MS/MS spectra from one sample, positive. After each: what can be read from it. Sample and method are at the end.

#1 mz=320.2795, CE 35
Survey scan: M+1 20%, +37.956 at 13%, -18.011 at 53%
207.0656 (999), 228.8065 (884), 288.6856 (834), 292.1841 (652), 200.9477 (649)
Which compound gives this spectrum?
Best ion formula, uncertain: C17H38NO4+. This ion alone may not settle the call. Some main peaks are unassigned, so the spectrum may be mixed. Elutes at 595 s.

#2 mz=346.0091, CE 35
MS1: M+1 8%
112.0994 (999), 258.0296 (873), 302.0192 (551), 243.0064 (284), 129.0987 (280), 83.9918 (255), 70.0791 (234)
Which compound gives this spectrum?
Probably not a sample metabolite as such: iron adduct ion, FeC10H14N2O8+. A better scan would help confirm this. Elutes at 595 s.

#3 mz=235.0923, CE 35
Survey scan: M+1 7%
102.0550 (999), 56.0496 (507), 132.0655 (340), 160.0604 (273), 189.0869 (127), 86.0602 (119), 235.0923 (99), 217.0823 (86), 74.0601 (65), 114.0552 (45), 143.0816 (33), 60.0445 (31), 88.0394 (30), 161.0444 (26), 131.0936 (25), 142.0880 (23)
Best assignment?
Mass differences fit CH2O2 to 189.0869, C2H5NO2 to 160.0604. Fragment formulas: 132.0655 C5H10NO3+, 102.0550 C4H8NO2+, 56.0496 C3H6N+. Likely Ethylenediaminetriacetic acid, O=C(O)CNCCN(CC(=O)O)CC(=O)O (C8H14N2O6, [M+H]+). Elutes at 597 s.
Ranked candidates for C8H14N2O6 [M+H]+: Ethylenediaminetriacetic acid, O=C(O)CNCCN(CC(=O)O)CC(=O)O (0.71); not listed (0.29)

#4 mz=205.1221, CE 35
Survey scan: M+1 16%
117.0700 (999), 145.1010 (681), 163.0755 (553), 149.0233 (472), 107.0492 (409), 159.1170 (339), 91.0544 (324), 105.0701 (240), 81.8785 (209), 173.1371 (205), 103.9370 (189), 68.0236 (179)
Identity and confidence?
Mass differences fit C3H6 to 163.0755, CH2O2 to 159.1170, C2H4O2 to 145.1010. Main product ions: 163.0755 C10H11O2+, 145.1010 C11H13+, 117.0700 C9H9+. Composition C13H17O2+; not identified further. Elutes at 597 s.
Ranked candidates for C13H18O3 [M+H-H2O]+: 2-Hydroxyibuprofen, CC(C(=O)O)c1ccc(CC(C)(C)O)cc1 (0.30); not listed (0.70)

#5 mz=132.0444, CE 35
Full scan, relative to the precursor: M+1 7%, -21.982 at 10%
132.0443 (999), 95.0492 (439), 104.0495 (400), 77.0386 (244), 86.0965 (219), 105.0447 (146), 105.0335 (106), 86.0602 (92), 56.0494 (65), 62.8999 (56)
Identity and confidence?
Mass differences fit HCN to 105.0335, CO to 104.0495. Composition C8H6NO+; not identified further. A better scan would help confirm this. Elutes at 599 s.

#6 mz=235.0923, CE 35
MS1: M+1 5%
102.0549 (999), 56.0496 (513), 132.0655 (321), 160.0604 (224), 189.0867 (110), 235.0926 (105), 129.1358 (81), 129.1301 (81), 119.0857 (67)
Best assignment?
Mass differences fit CH2O2 to 189.0867, C2H5NO2 to 160.0604. Assigned ions: 132.0655 C5H10NO3+, 102.0549 C4H8NO2+, 56.0496 C3H6N+. Tentatively Ethylenediaminetriacetic acid, O=C(O)CNCCN(CC(=O)O)CC(=O)O (C8H14N2O6, [M+H]+). Elutes at 601 s.
Ranked candidates for C8H14N2O6 [M+H]+: Ethylenediaminetriacetic acid, O=C(O)CNCCN(CC(=O)O)CC(=O)O (0.69); not listed (0.31)

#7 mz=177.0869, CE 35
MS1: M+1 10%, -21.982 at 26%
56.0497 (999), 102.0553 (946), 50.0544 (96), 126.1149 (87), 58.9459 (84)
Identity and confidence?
Mass differences fit C2H5NO2 to 102.0553. Peaks explained: 102.0553 C4H8NO2+, 56.0497 C3H6N+. C6H13N2O4+; most likely C6H12N2O4 as [M+H]+. No structure assigned. Elutes at 603 s.
Ranked candidates for C6H12N2O4 [M+H]+: Ethylenediaminediacetic acid, O=C(O)CNCCNCC(=O)O (0.46); Glycyl-dl-threonine, CC(O)C(NC(=O)CN)C(=O)O (0.04); not listed (0.50)

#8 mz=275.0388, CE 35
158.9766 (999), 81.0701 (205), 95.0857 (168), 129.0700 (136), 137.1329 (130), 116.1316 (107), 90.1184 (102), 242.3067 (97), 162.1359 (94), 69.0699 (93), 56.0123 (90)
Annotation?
Peaks explained: 158.9766 C7H5Cl2+, 129.0700 C10H9+, 81.0701 C6H9+, 69.0699 C5H9+. Best ion formula, uncertain: C16H13Cl2+. Elutes at 606 s.
Ranked candidates for C16H14Cl2O [M+H-H2O]+: 4-(3,4-dichlorophenyl)-1,2,3,4-tetrahydronaphthalen-1-ol, OC1CCC(c2ccc(Cl)c(Cl)c2)c2ccccc21 (0.30); not listed (0.70)

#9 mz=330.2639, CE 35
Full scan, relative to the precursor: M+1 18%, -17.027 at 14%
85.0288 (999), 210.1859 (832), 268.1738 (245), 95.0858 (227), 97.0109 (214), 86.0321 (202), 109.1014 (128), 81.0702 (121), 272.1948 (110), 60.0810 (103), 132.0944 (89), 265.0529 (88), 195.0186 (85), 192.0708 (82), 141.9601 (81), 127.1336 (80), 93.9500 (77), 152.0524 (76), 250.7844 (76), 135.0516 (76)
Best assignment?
Assigned ions: 210.1859 C13H24NO+, 109.1014 C8H13+, 95.0858 C7H11+, 85.0288 C4H5O2+. Likely the lipid CAR 11:0 (C18H35NO4, [M+H]+). Elutes at 608 s.

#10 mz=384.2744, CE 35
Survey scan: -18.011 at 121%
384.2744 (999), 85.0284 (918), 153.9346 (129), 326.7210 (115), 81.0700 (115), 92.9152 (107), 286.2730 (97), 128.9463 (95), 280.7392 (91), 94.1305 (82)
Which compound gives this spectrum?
Main product ions: 85.0284 C4H5O2+, 81.0700 C6H9+. Best ion formula, uncertain: C21H38NO5+. Elutes at 611 s.

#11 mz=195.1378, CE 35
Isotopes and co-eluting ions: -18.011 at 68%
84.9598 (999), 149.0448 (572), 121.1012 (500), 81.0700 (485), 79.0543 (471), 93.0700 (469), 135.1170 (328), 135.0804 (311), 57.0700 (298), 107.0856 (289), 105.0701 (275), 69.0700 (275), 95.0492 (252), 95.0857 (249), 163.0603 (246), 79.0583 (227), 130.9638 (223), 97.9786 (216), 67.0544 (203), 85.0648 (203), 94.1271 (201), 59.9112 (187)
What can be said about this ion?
Mass differences fit C2H4O2 to 135.1170. Peaks explained: 121.1012 C9H13+, 81.0700 C6H9+. Composition C12H19O2+; not identified further. Elutes at 612 s.
Ranked candidates for C12H18O2 [M+H]+: C=C(C)C1CC=C(C)C(OC(C)=O)C1 (0.13); (4-prop-1-en-2-ylcyclohexen-1-yl)methyl acetate, C=C(C)C1CC=C(COC(C)=O)CC1 (0.04); C=C1CC(OC(C)=O)C2(C(C)C)CC12 (0.04); not listed (0.79)

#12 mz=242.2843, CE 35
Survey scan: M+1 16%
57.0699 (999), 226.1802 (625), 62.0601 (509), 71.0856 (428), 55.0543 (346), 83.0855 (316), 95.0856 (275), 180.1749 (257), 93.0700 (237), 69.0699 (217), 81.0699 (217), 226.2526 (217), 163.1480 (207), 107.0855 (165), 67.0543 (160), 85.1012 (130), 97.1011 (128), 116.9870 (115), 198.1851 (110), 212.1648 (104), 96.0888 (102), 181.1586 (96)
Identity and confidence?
Fragment formulas: 71.0856 C5H11+, 57.0699 C4H9+, 55.0543 C4H7+. Composition C16H36N+; not identified further. Elutes at 618 s.

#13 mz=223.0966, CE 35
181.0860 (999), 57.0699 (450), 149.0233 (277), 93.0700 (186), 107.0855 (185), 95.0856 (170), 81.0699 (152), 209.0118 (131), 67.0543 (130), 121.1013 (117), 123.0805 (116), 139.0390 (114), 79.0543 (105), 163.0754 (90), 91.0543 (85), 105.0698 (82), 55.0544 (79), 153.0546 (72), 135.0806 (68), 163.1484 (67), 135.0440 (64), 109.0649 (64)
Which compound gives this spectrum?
Mass differences fit C2H2O to 181.0860. Assigned ions: 181.0860 C10H13O3+, 149.0233 C8H5O3+, 107.0855 C8H11+, 95.0856 C7H11+, 93.0700 C7H9+, 57.0699 C4H9+. C12H15O4+; most likely C12H14O4 as [M+H]+. No structure assigned. The spectrum may be mixed. Elutes at 618 s.

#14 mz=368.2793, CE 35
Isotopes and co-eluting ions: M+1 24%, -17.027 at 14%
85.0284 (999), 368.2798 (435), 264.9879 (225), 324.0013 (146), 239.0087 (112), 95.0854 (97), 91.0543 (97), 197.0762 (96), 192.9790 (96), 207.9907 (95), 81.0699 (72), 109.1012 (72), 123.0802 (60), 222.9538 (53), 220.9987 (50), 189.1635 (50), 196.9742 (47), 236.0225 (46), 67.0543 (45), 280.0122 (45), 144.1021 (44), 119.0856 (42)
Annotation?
Fragments: 95.0854 C7H11+, 91.0543 C7H7+, 85.0284 C4H5O2+. Best ion formula, uncertain: C21H38NO4+. Elutes at 618 s.

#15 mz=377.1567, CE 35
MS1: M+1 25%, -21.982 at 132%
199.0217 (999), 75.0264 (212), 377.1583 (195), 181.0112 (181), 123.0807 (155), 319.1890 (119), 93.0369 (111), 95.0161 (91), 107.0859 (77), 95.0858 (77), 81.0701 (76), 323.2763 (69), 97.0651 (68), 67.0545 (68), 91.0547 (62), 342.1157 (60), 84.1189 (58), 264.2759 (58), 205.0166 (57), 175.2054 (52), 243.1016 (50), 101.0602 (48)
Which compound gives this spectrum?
Main product ions: 199.0217 C6H8NaO6+, 181.0112 C6H6NaO5+, 123.0807 C8H11O+. Best ion formula, uncertain: C18H26NaO7+. Elutes at 620 s.

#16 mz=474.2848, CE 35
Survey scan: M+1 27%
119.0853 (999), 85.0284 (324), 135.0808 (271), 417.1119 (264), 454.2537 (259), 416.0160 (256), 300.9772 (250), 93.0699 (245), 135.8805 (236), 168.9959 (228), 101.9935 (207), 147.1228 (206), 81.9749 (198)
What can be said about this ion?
Fragments: 135.0808 C9H11O+, 119.0853 C9H11+, 93.0699 C7H9+, 85.0284 C4H5O2+. Best ion formula, uncertain: C27H40NO6+. Elutes at 621 s.

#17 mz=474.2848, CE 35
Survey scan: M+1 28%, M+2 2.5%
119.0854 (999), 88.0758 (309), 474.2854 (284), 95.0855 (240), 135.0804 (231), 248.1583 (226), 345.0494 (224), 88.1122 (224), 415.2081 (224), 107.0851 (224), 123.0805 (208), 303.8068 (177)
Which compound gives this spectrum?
Assigned ions: 135.0804 C9H11O+, 119.0854 C9H11+, 95.0855 C7H11+, 88.0758 C4H10NO+. Best ion formula, uncertain: C27H40NO6+. Elutes at 625 s.

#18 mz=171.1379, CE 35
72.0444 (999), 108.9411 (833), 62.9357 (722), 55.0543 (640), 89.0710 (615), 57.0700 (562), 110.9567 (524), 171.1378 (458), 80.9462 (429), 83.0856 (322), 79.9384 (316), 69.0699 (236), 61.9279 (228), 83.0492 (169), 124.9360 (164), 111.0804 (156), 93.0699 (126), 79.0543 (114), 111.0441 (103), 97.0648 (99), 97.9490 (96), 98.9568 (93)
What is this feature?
Peaks explained: 83.0856 C6H11+, 57.0700 C4H9+, 55.0543 C4H7+. C10H19O2+; most likely C10H18O2 as [M+H]+. No structure assigned. Some main peaks are unassigned, so the spectrum may be mixed. The spectrum may be mixed. Elutes at 625 s.

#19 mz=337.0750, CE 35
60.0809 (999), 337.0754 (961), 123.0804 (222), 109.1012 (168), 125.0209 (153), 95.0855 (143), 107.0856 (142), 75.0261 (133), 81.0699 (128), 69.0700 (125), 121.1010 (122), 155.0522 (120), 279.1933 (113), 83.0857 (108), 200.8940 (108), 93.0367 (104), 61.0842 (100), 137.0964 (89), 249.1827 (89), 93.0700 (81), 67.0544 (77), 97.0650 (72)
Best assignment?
Low-mass fragments fit 123.0804 C8H11O+, 109.1012 C8H13+, 60.0809 C3H10N+. Tentative formulas, best first: C11H14N4NaO7+ (70% of fragment height). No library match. The spectrum may be mixed. Elutes at 626 s.

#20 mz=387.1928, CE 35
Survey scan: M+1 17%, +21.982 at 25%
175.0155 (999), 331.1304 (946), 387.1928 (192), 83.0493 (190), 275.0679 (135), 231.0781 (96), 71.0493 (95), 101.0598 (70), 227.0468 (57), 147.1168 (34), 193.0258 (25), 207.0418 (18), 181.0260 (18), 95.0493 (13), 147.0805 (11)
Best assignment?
Mass differences fit C4H8 to 331.1304. Main product ions: 101.0598 C5H9O2+, 83.0493 C5H7O+, 71.0493 C4H7O+. Best ion formula, uncertain: C21H27N2O5+. Elutes at 626 s.

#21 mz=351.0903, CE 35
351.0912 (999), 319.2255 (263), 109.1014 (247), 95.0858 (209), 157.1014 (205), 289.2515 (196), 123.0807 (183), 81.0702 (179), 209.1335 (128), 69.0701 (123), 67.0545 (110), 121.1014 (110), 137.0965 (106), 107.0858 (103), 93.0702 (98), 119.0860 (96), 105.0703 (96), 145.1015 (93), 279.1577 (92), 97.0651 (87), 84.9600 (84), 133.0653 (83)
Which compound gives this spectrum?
Low-mass fragments fit 157.1014 C12H13+, 109.1014 C8H13+, 95.0858 C7H11+. No formula scored well. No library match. The spectrum may be mixed. Elutes at 629 s.

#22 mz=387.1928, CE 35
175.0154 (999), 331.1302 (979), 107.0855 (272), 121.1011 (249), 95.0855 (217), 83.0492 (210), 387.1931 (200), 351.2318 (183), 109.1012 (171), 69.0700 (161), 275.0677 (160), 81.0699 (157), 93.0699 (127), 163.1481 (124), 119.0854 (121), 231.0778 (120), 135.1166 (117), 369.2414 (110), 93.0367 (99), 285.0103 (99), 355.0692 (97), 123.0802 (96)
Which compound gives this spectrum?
Mass differences fit C4H8 to 331.1302. Best ion formula, uncertain: C21H27N2O5+. A better scan would help confirm this. Elutes at 630 s.

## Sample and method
Instrument: Thermo Orbitrap ID-X tribrid
Study design: Plasma metabolomics of adult COVID-19 patients to find metabolite changes linked to disease severity (non-severe outpatients versus severe hospitalized patients).
Run type: pooled QC
Run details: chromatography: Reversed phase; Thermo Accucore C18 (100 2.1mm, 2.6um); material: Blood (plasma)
Data set: Metabolomics of COVID patients
Accession: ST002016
